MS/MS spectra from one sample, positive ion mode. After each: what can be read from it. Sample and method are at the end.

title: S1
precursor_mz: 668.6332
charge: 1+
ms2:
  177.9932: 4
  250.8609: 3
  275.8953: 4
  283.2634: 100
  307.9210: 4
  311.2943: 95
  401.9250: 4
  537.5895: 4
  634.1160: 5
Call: A weak lead: CE 18:1, C45H78O2, [M+NH4]+. Confidence 0.53. Eluted at 29.3 min.
Peaks: 311.2943: C20H39O2+; 283.2634: C18H35O2+

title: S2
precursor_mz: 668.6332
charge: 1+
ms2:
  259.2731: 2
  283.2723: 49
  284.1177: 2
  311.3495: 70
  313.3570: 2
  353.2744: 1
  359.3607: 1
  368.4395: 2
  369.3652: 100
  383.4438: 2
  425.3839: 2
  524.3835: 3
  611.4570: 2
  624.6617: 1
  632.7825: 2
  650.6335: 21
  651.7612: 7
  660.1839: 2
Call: Ion formula probably C45H82NO2+. Some main peaks are unassigned, so the spectrum may be mixed. Eluted at 29.3 min.

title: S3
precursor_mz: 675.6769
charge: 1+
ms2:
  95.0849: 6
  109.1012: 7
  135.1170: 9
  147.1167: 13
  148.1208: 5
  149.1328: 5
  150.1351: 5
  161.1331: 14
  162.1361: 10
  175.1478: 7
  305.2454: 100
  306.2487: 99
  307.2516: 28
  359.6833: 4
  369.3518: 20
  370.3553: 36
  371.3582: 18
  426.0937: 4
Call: Fragments with one fitting formula: 161.1331 C12H17+, 147.1167 C11H15+, 135.1170 C10H15+, 109.1012 C8H13+, 95.0849 C7H11+. Formula: undetermined. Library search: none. Eluted at 29.3 min.

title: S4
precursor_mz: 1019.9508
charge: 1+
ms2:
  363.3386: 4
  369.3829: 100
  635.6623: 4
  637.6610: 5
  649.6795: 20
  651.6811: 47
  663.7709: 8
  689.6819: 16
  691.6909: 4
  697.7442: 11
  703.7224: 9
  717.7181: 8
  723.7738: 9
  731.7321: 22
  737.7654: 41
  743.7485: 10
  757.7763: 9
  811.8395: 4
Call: Ion formula probably C72H123O2+. A better scan would help confirm this. Some main peaks are unassigned, so the spectrum may be mixed. Eluted at 29.3 min.

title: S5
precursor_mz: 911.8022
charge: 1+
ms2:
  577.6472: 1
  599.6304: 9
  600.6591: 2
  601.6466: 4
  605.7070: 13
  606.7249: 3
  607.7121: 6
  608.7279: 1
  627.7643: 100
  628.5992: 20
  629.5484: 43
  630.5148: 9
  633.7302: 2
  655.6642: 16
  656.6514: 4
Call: Ion formula C57H108NaO6+; adduct and structure open. A better scan would help confirm this. Eluted at 29.5 min.

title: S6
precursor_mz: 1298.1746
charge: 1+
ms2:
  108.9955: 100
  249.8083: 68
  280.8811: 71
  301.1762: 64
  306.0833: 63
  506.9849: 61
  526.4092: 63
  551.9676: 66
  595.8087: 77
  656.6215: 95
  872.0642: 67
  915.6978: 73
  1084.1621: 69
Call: Ion formula C90H153O4+; adduct and structure open. Another ion of the same compound would help confirm this. Eluted at 29.5 min.

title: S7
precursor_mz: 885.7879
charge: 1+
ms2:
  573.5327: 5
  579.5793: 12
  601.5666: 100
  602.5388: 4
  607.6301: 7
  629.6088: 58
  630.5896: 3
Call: Ion formula C55H106NaO6+; adduct and structure open. A better scan would help confirm this. Eluted at 29.6 min.

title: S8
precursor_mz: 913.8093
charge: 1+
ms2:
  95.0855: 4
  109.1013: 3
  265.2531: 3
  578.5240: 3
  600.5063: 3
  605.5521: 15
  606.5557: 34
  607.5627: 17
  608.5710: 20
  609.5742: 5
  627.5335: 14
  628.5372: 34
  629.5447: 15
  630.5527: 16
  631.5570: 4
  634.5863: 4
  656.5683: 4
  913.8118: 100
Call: Ion formula probably C57H108NaO6+. What was isolated is the M+2 isotope of that ion. Eluted at 29.6 min.

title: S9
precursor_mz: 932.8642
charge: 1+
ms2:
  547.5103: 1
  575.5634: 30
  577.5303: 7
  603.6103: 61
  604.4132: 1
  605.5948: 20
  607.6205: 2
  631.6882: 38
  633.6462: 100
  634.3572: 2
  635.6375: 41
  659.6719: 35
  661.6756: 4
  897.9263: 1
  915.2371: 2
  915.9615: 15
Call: Ion formula probably C59H114NO6+. Eluted at 29.6 min.

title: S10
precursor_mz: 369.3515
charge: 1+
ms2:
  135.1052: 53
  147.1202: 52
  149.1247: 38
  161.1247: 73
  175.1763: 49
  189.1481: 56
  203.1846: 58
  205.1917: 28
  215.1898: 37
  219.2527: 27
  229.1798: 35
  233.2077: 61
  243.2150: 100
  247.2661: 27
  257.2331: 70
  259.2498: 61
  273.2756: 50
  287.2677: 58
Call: Ion formula C27H45+; adduct and structure open. A better scan would help confirm this. Some main peaks are unassigned, so the spectrum may be mixed. Eluted at 29.6 min.

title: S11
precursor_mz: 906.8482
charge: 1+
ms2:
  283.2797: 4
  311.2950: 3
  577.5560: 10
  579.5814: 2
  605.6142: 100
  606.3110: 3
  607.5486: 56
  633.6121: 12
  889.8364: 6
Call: Ion formula probably C57H112NO6+. A better scan would help confirm this. Eluted at 29.6 min.

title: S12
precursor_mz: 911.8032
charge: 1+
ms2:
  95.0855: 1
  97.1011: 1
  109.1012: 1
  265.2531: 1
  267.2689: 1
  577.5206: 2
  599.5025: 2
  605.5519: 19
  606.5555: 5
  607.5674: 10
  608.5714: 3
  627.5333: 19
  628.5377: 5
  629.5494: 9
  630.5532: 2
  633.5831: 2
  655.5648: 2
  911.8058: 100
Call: Likely formula C57H108O6 ([M+Na]+, ion C57H108NaO6+). Likely class: Glycerolipids. Confidence 0.87. Eluted at 29.7 min.
Peaks: 911.8058: C57H108NaO6+ precursor; 655.5648: C41H76NaO4+; 633.5831: C41H77O4+; 627.5333: C39H72NaO4+; 607.5674: C39H75O4+; 605.5519: C39H73O4+; 599.5025: C37H68NaO4+; 577.5206: C37H69O4+; 267.2689: C18H35O+; 265.2531: C18H33O+; 109.1012: C8H13+; 97.1011: C7H13+; 95.0855: C7H11+

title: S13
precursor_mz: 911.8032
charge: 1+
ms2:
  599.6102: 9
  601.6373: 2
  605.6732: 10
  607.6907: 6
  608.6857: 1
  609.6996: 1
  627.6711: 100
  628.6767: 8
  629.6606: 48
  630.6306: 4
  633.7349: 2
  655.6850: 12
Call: Ion formula C57H108NaO6+; adduct and structure open. A better scan would help confirm this. Eluted at 29.7 min.

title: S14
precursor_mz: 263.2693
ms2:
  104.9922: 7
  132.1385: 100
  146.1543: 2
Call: Ion formula probably C14H35N2O2+. Confidence 0.74. Eluted at 29.7 min.
Peaks: 132.1385: C7H18NO+

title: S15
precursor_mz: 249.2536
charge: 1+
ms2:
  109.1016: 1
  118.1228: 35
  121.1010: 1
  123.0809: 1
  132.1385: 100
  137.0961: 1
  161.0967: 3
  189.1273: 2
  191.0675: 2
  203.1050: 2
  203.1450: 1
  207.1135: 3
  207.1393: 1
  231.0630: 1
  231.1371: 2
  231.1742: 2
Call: Fragments with one fitting formula: 132.1385 C7H18NO+, 118.1228 C6H16NO+. Formula: undetermined. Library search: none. Eluted at 29.7 min.

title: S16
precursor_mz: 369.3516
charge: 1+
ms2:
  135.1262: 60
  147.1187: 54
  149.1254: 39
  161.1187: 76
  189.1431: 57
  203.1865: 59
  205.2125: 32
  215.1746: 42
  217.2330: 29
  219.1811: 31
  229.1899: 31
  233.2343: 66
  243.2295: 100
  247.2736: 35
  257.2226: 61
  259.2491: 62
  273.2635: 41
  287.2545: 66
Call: Ion formula probably C27H45+. A better scan would help confirm this. Some main peaks are unassigned, so the spectrum may be mixed. Eluted at 29.8 min.

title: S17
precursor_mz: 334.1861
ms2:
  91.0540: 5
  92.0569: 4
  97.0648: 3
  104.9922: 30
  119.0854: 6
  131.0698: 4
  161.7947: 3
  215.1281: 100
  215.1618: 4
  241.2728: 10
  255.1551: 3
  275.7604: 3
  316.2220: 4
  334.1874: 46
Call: Ranked ion formulas (unconfirmed): C15H28NO7+ (49% of fragment height). Under C15H28NO7+: fragments: 215.1281 C11H19O4+, 119.0854 C9H11+, 91.0540 C7H7+. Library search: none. Eluted at 29.9 min.

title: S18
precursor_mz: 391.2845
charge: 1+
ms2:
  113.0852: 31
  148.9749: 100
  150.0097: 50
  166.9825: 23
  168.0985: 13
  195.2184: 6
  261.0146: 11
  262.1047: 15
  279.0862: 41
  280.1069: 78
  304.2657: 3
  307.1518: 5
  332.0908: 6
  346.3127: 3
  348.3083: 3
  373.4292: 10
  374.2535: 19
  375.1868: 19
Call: Ion formula C24H39O4+; adduct and structure open. A better scan would help confirm this. Some main peaks are unassigned, so the spectrum may be mixed. Eluted at 29.9 min.

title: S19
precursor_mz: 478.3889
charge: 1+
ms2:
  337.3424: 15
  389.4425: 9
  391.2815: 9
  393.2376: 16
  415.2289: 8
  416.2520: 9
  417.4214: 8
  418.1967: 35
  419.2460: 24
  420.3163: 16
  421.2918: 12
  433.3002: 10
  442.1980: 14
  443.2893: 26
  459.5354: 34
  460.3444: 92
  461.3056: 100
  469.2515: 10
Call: Ion formula probably C29H52NO4+. A better scan would help confirm this. Some main peaks are unassigned, so the spectrum may be mixed. Eluted at 30.0 min.

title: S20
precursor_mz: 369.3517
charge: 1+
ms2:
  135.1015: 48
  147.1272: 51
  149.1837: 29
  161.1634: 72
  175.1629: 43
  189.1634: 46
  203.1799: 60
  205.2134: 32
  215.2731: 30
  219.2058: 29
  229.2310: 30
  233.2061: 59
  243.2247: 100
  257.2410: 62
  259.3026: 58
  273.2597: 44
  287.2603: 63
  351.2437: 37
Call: Ion formula C27H45+; adduct and structure open. A better scan would help confirm this. Some main peaks are unassigned, so the spectrum may be mixed. Eluted at 30.0 min.

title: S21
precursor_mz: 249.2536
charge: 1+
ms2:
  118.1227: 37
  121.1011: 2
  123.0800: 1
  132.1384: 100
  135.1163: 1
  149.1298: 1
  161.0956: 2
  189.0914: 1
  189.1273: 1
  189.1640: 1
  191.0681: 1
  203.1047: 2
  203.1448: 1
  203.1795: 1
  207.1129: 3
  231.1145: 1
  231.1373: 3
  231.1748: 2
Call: Fragments with one fitting formula: 132.1384 C7H18NO+, 118.1227 C6H16NO+. Formula: undetermined. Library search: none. Eluted at 30.0 min.

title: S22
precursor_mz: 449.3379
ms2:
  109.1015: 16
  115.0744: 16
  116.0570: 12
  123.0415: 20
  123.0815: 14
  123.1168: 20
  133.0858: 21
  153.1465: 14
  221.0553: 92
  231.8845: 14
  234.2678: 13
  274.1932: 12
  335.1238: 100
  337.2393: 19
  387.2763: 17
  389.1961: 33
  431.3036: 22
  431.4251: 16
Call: Ion formula probably C26H45N2O4+. A better scan would help confirm this. Eluted at 30.0 min.

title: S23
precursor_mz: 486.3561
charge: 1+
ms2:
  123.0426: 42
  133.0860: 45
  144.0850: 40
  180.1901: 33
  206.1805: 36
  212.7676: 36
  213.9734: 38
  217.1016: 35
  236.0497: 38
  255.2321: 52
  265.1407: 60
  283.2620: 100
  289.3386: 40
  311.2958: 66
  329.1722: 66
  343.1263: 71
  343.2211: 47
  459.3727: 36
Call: Ion formula probably C30H48NO4+. A better scan would help confirm this. Eluted at 30.1 min.

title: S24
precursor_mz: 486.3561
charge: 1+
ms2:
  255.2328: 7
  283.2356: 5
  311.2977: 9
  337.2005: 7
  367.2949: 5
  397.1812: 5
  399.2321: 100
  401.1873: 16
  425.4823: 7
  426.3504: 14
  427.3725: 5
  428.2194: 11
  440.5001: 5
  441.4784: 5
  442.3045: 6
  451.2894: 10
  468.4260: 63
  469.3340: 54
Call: Ion formula probably C30H48NO4+. A better scan would help confirm this. Eluted at 30.1 min.

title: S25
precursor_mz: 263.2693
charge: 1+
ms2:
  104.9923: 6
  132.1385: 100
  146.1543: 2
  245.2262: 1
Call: Ion formula probably C14H35N2O2+. Confidence 0.74. Eluted at 30.1 min.
Peaks: 132.1385: C7H18NO+

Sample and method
Mass spectrometer: LTQ Velos ETD
Study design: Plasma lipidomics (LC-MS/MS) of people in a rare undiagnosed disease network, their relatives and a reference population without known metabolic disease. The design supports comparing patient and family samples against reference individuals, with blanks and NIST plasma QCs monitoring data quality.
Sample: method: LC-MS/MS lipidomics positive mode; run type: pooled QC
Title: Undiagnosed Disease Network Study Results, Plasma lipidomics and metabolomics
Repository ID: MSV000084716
